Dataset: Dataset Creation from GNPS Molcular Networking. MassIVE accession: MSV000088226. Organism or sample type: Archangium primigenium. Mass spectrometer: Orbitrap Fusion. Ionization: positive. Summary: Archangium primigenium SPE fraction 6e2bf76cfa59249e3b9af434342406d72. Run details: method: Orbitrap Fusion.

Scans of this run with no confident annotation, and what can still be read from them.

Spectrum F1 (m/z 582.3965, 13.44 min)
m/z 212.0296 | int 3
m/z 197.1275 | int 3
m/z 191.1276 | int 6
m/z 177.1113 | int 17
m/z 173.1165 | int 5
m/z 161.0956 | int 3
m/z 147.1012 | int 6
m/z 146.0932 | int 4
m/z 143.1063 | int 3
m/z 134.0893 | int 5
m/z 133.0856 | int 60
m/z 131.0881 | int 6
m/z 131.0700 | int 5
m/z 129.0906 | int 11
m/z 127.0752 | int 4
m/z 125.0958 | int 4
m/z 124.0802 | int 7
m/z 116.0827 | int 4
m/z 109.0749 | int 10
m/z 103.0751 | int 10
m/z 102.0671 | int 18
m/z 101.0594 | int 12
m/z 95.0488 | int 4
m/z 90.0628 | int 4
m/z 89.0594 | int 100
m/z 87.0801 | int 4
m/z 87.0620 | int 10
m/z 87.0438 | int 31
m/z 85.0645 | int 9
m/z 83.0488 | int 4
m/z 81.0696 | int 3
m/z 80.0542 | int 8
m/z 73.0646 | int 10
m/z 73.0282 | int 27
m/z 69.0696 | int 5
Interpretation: Small ions: 173.1165 C9H17O3+, 147.1012 C7H15O3+, 129.0906 C7H13O2+, 103.0751 C5H11O2+, 101.0594 C5H9O2+, 89.0594 C4H9O2+, 87.0438 C4H7O2+, 85.0645 C5H9O+, 73.0646 C4H9O+, 73.0282 C3H5O2+, 69.0696 C5H9+. Often a marker: 89.0594 (polyethylene glycol unit); isomers are possible. Tentative formulas, best first: C32H56NO8+ 0.19. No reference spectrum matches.

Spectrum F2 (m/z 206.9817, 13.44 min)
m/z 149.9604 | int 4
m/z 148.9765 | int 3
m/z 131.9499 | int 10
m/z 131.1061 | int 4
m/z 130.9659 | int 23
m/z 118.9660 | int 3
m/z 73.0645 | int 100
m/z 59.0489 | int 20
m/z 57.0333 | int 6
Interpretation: Losses from the precursor: C2H5NO2 to 131.9499. Formula: undetermined. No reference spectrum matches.

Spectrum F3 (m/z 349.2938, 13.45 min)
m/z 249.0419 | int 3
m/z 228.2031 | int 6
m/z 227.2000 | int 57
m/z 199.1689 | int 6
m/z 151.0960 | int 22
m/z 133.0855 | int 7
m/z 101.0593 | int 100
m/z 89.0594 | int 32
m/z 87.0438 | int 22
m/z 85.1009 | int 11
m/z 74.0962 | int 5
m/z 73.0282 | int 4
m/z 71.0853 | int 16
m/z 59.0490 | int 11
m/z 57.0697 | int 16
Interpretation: [M+H]+ of C19H40O5; a weak lead is 2-[2-[2-(2-undecoxyethoxy)ethoxy]ethoxy]ethanol, CCCCCCCCCCCOCCOCCOCCOCCO or something close to it. Class: Organooxygen compounds.
Structure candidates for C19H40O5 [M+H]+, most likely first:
- 40% 2-[2-[2-(2-undecoxyethoxy)ethoxy]ethoxy]ethanol, CCCCCCCCCCCOCCOCCOCCOCCO
- 4% 2-[2-[2-[2-(3-methyldecoxy)ethoxy]ethoxy]ethoxy]ethanol, CCCCCCCC(C)CCOCCOCCOCCOCCO
- 4% 2-[2-[2-[2-(2-methyldecoxy)ethoxy]ethoxy]ethoxy]ethanol, CCCCCCCCC(C)COCCOCCOCCOCCO
- 52% something else
Peak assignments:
- 57.0697 C4H9+
- 59.0490 C3H7O+
- 71.0853 C5H11+
- 73.0282 C3H5O2+
- 85.1009 C6H13+
- 87.0438 C4H7O2+
- 101.0593 C5H9O2+
- 151.0960 C6H15O4+

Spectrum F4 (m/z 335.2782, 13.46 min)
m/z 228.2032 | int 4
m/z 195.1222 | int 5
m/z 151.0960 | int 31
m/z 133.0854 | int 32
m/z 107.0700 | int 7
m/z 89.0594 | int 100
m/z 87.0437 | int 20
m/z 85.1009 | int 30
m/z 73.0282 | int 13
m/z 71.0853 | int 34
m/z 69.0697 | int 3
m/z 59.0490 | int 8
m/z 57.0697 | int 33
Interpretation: [M+H]+ of C18H38O5; a weak lead is 2-[2-[2-(2-decoxyethoxy)ethoxy]ethoxy]ethanol, CCCCCCCCCCOCCOCCOCCOCCO or something close to it. Class: Organooxygen compounds.
Structure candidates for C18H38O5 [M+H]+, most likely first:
- 67% 2-[2-[2-(2-decoxyethoxy)ethoxy]ethoxy]ethanol, CCCCCCCCCCOCCOCCOCCOCCO
- 33% something else
Peak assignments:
- 57.0697 C4H9+
- 59.0490 C3H7O+
- 71.0853 C5H11+
- 73.0282 C3H5O2+
- 85.1009 C6H13+
- 87.0437 C4H7O2+
- 107.0700 C4H11O3+
- 151.0960 C6H15O4+
- 195.1222 C8H19O5+

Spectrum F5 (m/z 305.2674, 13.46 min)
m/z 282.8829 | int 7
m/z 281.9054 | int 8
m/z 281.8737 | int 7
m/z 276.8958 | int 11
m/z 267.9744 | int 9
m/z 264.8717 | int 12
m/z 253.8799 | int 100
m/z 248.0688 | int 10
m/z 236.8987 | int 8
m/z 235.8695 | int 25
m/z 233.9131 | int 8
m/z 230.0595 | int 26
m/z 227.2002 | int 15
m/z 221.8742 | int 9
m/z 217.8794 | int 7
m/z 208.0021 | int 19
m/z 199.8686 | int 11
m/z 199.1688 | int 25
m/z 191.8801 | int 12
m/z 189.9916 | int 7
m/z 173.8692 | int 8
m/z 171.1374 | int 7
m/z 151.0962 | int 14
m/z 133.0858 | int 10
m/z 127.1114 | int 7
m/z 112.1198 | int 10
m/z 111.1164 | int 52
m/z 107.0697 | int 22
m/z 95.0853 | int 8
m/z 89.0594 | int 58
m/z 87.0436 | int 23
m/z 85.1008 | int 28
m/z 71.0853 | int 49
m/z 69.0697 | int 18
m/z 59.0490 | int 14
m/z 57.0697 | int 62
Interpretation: Likely formula C17H36O4 ([M+H]+, ion C17H37O4+). Class: Organooxygen compounds.
Structure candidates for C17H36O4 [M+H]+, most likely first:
- 16% 2-[2-(2-undecoxyethoxy)ethoxy]ethanol, CCCCCCCCCCCOCCOCCOCCO
- 84% something else
Peak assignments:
- 57.0697 C4H9+
- 59.0490 C3H7O+
- 69.0697 C5H9+
- 71.0853 C5H11+
- 85.1008 C6H13+
- 87.0436 C4H7O2+
- 95.0853 C7H11+
- 107.0697 C4H11O3+
- 111.1164 C8H15+
- 127.1114 C8H15O+
- 151.0962 C6H15O4+
- 227.2002 C14H27O2+ (loss of C3H10O2)

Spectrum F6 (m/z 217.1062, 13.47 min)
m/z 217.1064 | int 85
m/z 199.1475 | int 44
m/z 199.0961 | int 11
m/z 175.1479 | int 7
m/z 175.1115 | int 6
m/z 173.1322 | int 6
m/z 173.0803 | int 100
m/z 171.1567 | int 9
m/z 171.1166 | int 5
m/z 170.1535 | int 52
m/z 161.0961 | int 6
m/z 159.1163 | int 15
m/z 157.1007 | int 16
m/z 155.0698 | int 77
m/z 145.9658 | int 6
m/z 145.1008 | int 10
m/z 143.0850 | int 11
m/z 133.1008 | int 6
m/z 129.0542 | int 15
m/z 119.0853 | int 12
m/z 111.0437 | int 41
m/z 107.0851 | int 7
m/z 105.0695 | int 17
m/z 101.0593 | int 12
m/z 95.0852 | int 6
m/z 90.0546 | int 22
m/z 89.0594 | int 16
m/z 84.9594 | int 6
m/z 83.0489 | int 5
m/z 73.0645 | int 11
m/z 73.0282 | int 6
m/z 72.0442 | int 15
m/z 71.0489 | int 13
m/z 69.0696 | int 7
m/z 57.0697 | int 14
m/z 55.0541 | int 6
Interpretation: [M+H]+ of C10H16O5; a weak lead is Lactone G (AA-DEG), O=C1CCCCC(=O)OCCOCCO1 or something close to it.
Structure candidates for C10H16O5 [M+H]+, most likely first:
- 25% Lactone G (AA-DEG), O=C1CCCCC(=O)OCCOCCO1
- 75% something else
Peak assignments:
- 55.0541 C4H7+
- 57.0697 C4H9+
- 69.0696 C5H9+
- 71.0489 C4H7O+
- 73.0282 C3H5O2+
- 73.0645 C4H9O+
- 83.0489 C5H7O+
- 89.0594 C4H9O2+
- 95.0852 C7H11+
- 101.0593 C5H9O2+
- 105.0695 C8H9+
- 107.0851 C8H11+
- 111.0437 C6H7O2+
- 119.0853 C9H11+ (loss of CH6O5)
- 129.0542 C6H9O3+ (loss of C4H8O2)
- 155.0698 C8H11O3+ (loss of C2H6O2)
- 173.0803 C8H13O4+ (loss of C2H4O)
- 199.0961 C10H15O4+ (loss of H2O)
- 217.1064 C10H17O5+ precursor

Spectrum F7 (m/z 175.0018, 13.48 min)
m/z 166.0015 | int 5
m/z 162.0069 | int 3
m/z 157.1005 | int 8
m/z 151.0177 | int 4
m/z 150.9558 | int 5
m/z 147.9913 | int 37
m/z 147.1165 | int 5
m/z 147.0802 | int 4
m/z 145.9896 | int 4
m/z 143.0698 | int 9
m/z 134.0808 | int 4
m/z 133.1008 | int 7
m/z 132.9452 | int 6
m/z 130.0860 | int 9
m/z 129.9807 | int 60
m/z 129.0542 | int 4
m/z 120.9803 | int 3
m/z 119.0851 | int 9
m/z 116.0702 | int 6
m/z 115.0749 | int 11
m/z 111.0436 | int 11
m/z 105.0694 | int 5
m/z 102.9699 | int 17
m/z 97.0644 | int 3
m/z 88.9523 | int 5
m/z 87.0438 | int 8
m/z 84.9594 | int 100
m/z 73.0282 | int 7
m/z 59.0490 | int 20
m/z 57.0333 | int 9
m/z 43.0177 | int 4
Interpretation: Likely calcium adduct ion: CaC3H7N2O4+.

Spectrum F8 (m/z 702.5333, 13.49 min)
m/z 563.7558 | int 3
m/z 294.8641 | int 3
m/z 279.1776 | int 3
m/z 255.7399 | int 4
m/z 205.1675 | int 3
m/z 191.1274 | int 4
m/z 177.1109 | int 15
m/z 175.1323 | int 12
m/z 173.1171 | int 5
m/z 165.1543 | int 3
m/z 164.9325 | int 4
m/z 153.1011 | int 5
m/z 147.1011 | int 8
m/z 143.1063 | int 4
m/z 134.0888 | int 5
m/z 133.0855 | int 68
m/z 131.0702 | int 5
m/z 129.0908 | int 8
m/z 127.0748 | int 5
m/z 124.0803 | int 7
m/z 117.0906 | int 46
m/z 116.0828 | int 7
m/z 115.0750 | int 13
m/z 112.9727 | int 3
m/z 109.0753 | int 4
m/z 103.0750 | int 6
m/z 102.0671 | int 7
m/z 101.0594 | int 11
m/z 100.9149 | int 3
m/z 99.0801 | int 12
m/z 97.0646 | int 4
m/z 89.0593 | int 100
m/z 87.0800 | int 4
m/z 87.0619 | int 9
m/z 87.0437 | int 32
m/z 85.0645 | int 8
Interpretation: Likely formula C35H72O12 ([M+NH4]+, ion C35H76NO12+).
Peak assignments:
- 85.0645 C5H9O+
- 87.0437 C4H7O2+
- 87.0800 C5H11O+
- 89.0593 C4H9O2+
- 99.0801 C6H11O+
- 101.0594 C5H9O2+
- 103.0750 C5H11O2+
- 115.0750 C6H11O2+
- 117.0906 C6H13O2+
- 127.0748 C7H11O2+
- 129.0908 C7H13O2+
- 131.0702 C6H11O3+
- 143.1063 C8H15O2+
- 147.1011 C7H15O3+
- 173.1171 C9H17O3+
- 175.1323 C9H19O3+
- 177.1109 C8H17O4+

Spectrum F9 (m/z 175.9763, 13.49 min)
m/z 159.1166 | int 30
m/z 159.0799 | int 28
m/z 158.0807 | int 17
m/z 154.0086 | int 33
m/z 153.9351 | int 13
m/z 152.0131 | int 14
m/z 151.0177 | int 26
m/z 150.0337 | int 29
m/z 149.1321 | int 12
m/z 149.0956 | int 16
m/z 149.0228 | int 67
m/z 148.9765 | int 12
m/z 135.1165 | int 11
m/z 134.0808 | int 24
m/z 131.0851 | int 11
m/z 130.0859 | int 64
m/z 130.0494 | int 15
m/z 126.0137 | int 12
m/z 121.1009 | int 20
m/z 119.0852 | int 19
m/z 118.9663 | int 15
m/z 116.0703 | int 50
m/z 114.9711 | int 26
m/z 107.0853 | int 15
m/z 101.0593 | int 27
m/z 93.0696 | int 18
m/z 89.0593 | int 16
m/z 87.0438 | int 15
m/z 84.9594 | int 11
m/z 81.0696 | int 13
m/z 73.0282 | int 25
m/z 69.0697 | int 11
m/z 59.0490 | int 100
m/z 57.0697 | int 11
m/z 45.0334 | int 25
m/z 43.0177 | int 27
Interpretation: Formula: undetermined. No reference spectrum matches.

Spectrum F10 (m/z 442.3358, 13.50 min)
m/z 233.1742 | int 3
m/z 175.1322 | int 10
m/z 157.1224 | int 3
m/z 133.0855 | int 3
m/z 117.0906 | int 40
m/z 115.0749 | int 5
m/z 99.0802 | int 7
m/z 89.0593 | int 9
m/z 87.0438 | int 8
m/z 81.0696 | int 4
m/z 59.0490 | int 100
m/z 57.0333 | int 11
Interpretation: Tentatively PPG (7), CC(O)COC(C)COC(C)COC(C)COC(C)COC(C)COC(C)CO (C21H44O8, [M+NH4]+). Class: Organooxygen compounds.
Structure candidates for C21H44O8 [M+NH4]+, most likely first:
- 56% PPG (7), CC(O)COC(C)COC(C)COC(C)COC(C)COC(C)COC(C)CO
- 3% CC(O)COCC(C)OCC(C)OCC(C)OCC(C)OCC(C)OCC(C)O
- 41% something else
Peak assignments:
- 57.0333 C3H5O+
- 59.0490 C3H7O+
- 87.0438 C4H7O2+
- 89.0593 C4H9O2+
- 99.0802 C6H11O+
- 115.0749 C6H11O2+
- 117.0906 C6H13O2+
- 175.1322 C9H19O3+

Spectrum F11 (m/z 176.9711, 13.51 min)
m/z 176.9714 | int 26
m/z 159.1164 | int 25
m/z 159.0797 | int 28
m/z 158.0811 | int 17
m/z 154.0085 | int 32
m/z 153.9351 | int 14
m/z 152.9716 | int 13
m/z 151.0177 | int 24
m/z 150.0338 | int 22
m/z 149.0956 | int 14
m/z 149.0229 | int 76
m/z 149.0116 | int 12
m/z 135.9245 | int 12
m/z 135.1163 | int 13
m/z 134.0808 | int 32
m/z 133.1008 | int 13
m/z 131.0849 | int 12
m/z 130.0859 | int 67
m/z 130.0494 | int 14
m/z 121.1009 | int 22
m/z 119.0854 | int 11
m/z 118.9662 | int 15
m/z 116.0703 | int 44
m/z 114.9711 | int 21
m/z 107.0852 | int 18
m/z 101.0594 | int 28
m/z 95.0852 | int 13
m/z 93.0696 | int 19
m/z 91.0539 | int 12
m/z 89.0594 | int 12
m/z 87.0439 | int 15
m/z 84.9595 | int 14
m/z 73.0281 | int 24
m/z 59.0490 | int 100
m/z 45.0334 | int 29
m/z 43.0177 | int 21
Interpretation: Formula: undetermined. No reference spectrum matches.

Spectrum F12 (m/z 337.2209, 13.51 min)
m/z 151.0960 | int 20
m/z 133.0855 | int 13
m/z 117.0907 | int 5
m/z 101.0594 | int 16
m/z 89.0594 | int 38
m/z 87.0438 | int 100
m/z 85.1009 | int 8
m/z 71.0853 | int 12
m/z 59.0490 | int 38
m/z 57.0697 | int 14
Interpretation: Likely formula C16H32O7 ([M+H]+, ion C16H33O7+).
Peak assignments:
- 57.0697 C4H9+
- 59.0490 C3H7O+
- 71.0853 C5H11+
- 85.1009 C6H13+
- 87.0438 C4H7O2+
- 89.0594 C4H9O2+
- 101.0594 C5H9O2+
- 117.0907 C6H13O2+
- 151.0960 C6H15O4+

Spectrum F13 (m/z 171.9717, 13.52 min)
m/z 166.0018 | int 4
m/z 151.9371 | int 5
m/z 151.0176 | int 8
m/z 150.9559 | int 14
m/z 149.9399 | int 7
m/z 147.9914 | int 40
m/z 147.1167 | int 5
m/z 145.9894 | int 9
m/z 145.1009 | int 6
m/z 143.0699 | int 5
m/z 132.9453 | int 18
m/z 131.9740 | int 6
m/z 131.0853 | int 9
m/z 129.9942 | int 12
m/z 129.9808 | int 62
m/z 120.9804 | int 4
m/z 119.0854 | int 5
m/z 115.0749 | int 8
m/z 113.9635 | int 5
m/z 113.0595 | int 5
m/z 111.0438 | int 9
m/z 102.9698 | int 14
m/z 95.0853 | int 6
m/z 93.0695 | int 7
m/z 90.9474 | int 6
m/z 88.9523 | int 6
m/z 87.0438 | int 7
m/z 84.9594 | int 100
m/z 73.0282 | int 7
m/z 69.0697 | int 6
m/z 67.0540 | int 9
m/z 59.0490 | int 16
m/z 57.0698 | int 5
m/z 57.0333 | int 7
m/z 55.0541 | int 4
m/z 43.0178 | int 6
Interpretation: Formula: undetermined. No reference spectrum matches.

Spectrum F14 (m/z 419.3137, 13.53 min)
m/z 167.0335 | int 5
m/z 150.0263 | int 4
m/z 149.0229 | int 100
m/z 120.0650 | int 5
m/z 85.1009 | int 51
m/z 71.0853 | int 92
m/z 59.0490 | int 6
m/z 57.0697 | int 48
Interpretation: Tentative formulas, best first: C26H43O4+ 0.77. Assuming C26H43O4+: peaks explained: 167.0335 C8H7O4+, 149.0229 C8H5O3+, 85.1009 C6H13+, 71.0853 C5H11+, 59.0490 C3H7O+, 57.0697 C4H9+. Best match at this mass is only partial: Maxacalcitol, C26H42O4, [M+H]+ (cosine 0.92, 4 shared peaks). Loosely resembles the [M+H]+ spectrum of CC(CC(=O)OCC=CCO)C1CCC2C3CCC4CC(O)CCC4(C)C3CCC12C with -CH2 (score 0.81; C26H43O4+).

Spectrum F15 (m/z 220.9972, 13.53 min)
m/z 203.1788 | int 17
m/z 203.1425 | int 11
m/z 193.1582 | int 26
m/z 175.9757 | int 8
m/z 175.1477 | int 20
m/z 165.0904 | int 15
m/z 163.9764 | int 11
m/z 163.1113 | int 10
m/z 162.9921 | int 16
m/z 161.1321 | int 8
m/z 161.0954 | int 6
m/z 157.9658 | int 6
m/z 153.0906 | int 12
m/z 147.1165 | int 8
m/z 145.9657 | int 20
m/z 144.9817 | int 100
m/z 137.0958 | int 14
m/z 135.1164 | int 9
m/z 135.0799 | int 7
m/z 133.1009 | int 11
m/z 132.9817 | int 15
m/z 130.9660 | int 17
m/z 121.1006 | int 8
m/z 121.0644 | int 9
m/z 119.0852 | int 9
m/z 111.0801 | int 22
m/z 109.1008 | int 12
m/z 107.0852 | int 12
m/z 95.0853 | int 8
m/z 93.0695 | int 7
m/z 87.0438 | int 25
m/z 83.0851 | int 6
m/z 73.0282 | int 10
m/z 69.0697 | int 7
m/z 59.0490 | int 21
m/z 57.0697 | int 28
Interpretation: Losses from the precursor: C2H5NO2 to 145.9657. Small ions: 73.0282 C3H5O2+. Formula: undetermined. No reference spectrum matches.

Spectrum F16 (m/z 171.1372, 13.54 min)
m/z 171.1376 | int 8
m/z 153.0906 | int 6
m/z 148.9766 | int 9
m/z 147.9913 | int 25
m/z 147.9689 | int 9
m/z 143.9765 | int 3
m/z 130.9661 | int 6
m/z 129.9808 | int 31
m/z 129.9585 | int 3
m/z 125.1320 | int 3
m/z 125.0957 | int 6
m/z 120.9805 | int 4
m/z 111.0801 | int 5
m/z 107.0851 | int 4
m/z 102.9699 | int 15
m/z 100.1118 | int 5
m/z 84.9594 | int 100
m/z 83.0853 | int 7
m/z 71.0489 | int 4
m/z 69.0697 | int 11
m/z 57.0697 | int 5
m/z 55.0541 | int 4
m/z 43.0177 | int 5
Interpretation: Likely formula C10H18O2 ([M+H]+, ion C10H19O2+). Some main peaks are unassigned, so the spectrum may be mixed.
